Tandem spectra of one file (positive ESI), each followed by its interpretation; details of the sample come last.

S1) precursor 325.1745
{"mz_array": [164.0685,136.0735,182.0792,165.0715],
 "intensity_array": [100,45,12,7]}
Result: Ion formula probably C16H25N2O5+. This ion alone may not settle the call. Eluted at 3.4 min.
Annotated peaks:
- 136.0735: C8H10NO+
- 164.0685: C9H10NO2+
- 182.0792: C9H12NO3+

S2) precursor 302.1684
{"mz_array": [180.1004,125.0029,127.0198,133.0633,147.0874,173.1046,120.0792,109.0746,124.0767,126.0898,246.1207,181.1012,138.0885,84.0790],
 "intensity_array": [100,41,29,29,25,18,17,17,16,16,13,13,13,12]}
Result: Small ions: 120.0792 C8H10N+, 109.0746 C6H9N2+, 84.0790 C5H10N+. Often a marker: 120.0792 (phenylalanine immonium); isomers are possible. Eluted at 3.4 min.

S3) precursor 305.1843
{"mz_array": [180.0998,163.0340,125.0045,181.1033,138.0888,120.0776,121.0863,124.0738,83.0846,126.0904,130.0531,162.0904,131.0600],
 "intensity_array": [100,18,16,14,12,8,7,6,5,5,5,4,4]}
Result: The ion is C17H25N2O3+. A better scan would help confirm this. Eluted at 3.5 min.
Annotated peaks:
- 83.0846: C6H11+
- 124.0738: C7H10NO+
- 126.0904: C7H12NO+
- 138.0888: C8H12NO+
- 162.0904: C10H12NO+
- 180.0998: C10H14NO2+

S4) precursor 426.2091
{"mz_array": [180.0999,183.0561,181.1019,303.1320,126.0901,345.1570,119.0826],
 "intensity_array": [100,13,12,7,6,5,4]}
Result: Ion formula probably C22H28N5O4+. A better scan would help confirm this. Eluted at 3.6 min.
Annotated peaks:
- 126.0901: C7H12NO+
- 180.0999: C10H14NO2+
- 303.1320: C16H19N2O4+

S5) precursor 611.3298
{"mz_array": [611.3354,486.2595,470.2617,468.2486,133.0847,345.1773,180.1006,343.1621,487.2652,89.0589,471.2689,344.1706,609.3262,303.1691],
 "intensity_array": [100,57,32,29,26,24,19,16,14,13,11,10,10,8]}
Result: Small ions: 133.0847 C6H13O3+, 89.0589 C4H9O2+. Often a marker: 133.0847 (polyethylene glycol unit), 89.0589 (polyethylene glycol unit); isomers are possible. Eluted at 3.8 min.

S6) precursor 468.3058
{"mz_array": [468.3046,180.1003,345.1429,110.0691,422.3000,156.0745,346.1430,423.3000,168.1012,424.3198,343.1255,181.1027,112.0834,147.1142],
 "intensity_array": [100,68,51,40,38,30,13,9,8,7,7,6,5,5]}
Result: Ion formula probably C24H42N3O6+. Eluted at 4.0 min.
Annotated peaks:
- 110.0691: C5H8N3+
- 147.1142: C11H15+
- 156.0745: C6H10N3O2+
- 180.1003: C10H14NO2+
- 468.3046: C24H42N3O6+ (precursor)

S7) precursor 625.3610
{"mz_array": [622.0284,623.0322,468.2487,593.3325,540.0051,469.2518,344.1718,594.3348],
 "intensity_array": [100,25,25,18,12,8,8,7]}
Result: Ion formula probably C34H49N4O7+. A better scan would help confirm this. Much of the strong signal is not assigned to this ion. Eluted at 4.1 min.

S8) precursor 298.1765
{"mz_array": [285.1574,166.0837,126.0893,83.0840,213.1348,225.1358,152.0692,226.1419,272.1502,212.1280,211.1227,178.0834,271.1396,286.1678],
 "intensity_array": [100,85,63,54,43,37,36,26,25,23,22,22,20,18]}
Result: Small ions: 152.0692 C8H10NO2+, 83.0840 C6H11+. Eluted at 4.1 min.

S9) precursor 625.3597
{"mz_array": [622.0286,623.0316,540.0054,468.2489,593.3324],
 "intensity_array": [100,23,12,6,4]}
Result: The ion is C34H49N4O7+. A better scan would help confirm this. Much of the strong signal is not assigned to this ion. Eluted at 4.2 min.

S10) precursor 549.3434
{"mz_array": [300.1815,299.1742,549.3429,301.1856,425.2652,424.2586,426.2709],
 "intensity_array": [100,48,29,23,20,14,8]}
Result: Likely formula C32H44N4O4 ([M+H]+, ion C32H45N4O4+). A better scan would help confirm this. Eluted at 4.5 min.
Annotated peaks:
- 299.1742: C23H23+
- 300.1815: C18H24N2O2+•
- 424.2586: C30H34NO+
- 425.2652: C27H37O4+
- 549.3429: C32H45N4O4+ (precursor)

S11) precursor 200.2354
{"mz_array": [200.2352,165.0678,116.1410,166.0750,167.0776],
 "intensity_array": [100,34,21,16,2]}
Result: The ion is C13H30N+. A better scan would help confirm this. Eluted at 4.6 min.

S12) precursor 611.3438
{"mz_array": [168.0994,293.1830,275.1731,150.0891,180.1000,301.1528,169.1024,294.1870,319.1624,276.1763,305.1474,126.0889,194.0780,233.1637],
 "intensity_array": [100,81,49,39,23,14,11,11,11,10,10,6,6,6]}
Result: Ion formula probably C33H47N4O7+. Likely class: Tetrapyrroles and derivatives. Eluted at 4.8 min.
Annotated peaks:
- 150.0891: C9H12NO+
- 168.0994: C9H14NO2+
- 180.1000: C10H14NO2+
- 194.0780: C10H12NO3+
- 275.1731: C16H23N2O2+
- 293.1830: C16H25N2O3+
- 301.1528: C17H21N2O3+
- 305.1474: C16H21N2O4+
- 319.1624: C17H23N2O4+

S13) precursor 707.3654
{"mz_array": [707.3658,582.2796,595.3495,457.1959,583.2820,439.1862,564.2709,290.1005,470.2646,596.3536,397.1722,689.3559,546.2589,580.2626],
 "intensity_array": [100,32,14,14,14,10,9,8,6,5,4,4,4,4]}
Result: Candidate ion formulas, none certain: C43H51N2O7+ (92% of fragment height). Eluted at 4.9 min.

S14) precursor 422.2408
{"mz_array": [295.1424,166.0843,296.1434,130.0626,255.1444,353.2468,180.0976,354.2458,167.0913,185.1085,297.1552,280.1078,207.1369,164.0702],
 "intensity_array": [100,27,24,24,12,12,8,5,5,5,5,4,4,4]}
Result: Likely formula C25H31N3O3 ([M+H]+, ion C25H32N3O3+). A better scan would help confirm this. Eluted at 5.0 min.
Annotated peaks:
- 130.0626: C9H8N+
- 166.0843: C9H12NO2+
- 207.1369: C13H19O2+
- 295.1424: C18H19N2O2+
- 297.1552: C18H21N2O2+

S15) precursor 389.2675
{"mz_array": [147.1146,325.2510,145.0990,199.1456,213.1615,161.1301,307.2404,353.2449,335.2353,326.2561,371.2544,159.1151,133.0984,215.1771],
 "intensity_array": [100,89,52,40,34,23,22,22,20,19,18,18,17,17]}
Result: Tentatively 3,12-Diketocholanic acid, CC(CCC(=O)O)C1CCC2C3CCC4CC(=O)CCC4(C)C3CC(=O)C12C (C24H36O4, [M+H]+). Eluted at 5.7 min.
Structure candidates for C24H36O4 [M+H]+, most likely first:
- 3,12-Diketocholanic acid, CC(CCC(=O)O)C1CCC2C3CCC4CC(=O)CCC4(C)C3CC(=O)C12C, p=0.69
- 7,12-Dioxo-5beta-cholan-24-oic acid, CC(CCC(=O)O)C1CCC2C3C(=O)CC4CCCCC4(C)C3CC(=O)C12C, p=0.03
- other, p=0.28
Annotated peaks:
- 145.0990: C11H13+
- 147.1146: C11H15+
- 159.1151: C12H15+
- 161.1301: C12H17+
- 199.1456: C15H19+
- 213.1615: C16H21+
- 215.1771: C16H23+
- 307.2404: C23H31+
- 353.2449: C24H33O2+
- 371.2544: C24H35O3+

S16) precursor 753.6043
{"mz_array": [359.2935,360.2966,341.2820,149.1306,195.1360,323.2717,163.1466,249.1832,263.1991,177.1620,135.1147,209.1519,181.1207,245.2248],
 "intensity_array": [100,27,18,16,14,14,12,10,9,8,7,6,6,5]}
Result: The ion is C48H81O6+. Eluted at 6.9 min.

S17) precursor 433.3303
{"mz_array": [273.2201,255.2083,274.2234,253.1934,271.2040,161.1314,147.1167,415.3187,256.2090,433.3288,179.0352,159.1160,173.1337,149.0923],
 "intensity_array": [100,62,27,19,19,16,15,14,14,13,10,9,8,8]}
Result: The ion is C27H45O4+. A better scan would help confirm this. Eluted at 6.9 min.

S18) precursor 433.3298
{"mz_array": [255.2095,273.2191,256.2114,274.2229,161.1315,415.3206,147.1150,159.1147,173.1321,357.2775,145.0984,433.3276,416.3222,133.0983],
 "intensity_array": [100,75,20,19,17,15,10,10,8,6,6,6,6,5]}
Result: The ion is C27H45O4+. A better scan would help confirm this. Eluted at 6.9 min.

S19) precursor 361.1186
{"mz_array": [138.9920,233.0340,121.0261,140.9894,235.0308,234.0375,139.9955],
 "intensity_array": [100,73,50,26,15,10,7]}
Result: Likely Fenofibrate, CC(C)OC(=O)C(C)(C)Oc1ccc(C(=O)c2ccc(Cl)cc2)cc1 (C20H21ClO4, [M+H]+). Eluted at 7.1 min.
Structure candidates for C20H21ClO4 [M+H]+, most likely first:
- Fenofibrate, CC(C)OC(=O)C(C)(C)Oc1ccc(C(=O)c2ccc(Cl)cc2)cc1, p=0.86
- propyl 2-[4-(4-chlorobenzoyl)phenoxy]-2-methylpropanoate, CCCOC(=O)C(C)(C)Oc1ccc(C(=O)c2ccc(Cl)cc2)cc1, p=0.06
- other, p=0.08
Annotated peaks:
- 121.0261: C7H5O2+
- 138.9920: C7H4ClO+
- 233.0340: C13H10ClO2+

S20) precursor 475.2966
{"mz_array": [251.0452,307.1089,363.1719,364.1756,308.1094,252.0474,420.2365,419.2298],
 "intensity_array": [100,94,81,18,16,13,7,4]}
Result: Likely formula C28H43O4P ([M+H]+, ion C28H44O4P+). Eluted at 7.8 min.

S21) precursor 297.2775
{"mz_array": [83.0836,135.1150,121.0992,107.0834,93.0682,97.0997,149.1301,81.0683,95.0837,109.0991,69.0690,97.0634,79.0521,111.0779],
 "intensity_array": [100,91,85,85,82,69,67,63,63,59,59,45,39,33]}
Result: A weak lead: FA 18:1 methyl ester, C19H36O2, [M+H]+. Eluted at 8.0 min.
Annotated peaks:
- 69.0690: C5H9+
- 81.0683: C6H9+
- 83.0836: C6H11+
- 93.0682: C7H9+
- 95.0837: C7H11+
- 97.0634: C6H9O+
- 97.0997: C7H13+
- 107.0834: C8H11+
- 109.0991: C8H13+
- 121.0992: C9H13+
- 135.1150: C10H15+
- 149.1301: C11H17+

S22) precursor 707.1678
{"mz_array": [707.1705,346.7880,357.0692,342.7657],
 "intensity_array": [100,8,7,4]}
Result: Reads as siloxane background ion. A better scan would help confirm this. Eluted at 9.3 min.

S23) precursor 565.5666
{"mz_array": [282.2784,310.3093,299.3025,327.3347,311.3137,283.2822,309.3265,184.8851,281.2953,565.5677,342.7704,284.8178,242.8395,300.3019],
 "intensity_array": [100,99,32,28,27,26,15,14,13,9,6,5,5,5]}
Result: Ion formula probably C36H73N2O2+. The call may need more than this one scan. Eluted at 9.4 min.

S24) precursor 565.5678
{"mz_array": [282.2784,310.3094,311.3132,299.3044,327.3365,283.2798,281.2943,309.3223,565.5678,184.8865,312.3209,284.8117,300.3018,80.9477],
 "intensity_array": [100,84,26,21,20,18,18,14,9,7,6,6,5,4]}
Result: Ion formula probably C36H73N2O2+. The call may need more than this one scan. Eluted at 9.4 min.

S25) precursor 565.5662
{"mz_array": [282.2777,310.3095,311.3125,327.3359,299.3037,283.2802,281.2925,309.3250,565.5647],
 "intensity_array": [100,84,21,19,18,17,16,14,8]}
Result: Ion formula probably C36H73N2O2+. The call may need more than this one scan. Eluted at 9.5 min.

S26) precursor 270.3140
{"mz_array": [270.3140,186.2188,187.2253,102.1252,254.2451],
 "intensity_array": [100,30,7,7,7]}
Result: The ion is C18H40N+. Likely class: Organonitrogen compounds. A better scan would help confirm this. Eluted at 10.2 min.
Annotated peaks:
- 186.2188: C12H28N+
- 270.3140: C18H40N+ (precursor)

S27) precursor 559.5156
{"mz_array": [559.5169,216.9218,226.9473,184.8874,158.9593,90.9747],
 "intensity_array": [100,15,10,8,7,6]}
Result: Reads as inorganic or metal-containing ion. A better scan would help confirm this. Eluted at 10.6 min.

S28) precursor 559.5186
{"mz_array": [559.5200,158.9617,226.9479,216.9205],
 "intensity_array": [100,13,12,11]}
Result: Reads as inorganic or metal-containing ion. Eluted at 10.8 min.

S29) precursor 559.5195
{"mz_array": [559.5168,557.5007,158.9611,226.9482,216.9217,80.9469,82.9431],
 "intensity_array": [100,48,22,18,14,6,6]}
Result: Reads as inorganic or metal-containing ion. A better scan would help confirm this. Eluted at 11.0 min.

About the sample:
Species: Homo sapiens
Mass spectrometer: maXis
Preparation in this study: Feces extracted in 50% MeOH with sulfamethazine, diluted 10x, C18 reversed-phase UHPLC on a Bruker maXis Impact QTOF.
Treatment: no buffer
Method: C18 RP-UHPLC, Bruker maXis Impact
Clinical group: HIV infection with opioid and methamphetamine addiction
Extract: 50% methanol
Material: feces
Data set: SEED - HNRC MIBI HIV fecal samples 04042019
